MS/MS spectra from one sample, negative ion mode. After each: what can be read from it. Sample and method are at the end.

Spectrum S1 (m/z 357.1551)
(329.0656;3)
(275.2032;10)
(184.8265;3)
(143.0716;4) (C7H11O3-)
(89.0824;3)
(59.0138;100) (C2H3O2-)
Call: Tentative composition C17H25O8-. The spectrum may be mixed. Retention time: 3.2 min. Energy setting: 30.

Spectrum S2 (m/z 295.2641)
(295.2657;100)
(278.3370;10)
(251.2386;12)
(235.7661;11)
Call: Tentative composition C19H35O2-. Possibly formed in the source. The spectrum may be mixed. Retention time: 3.2 min. Energy setting: 30.

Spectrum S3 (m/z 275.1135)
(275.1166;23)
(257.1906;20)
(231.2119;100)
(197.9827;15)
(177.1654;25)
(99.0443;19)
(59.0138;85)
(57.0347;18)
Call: Tentative composition C12H19O7-. This scan alone may not settle the call. The spectrum may be mixed. Retention time: 3.2 min. Energy setting: 30.

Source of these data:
Organism: Caenorhabditis elegans
Instrument: Thermo Orbitrap ID-X Tribrid
This injection: time: day 1 adult; material: whole worms (day 1 adults); method: negative mode lipidomics, C18; medium: NGM plates with OP50, 51 mM NaCl; genotype: wild type; sample source: C.Elegans tissue
Title: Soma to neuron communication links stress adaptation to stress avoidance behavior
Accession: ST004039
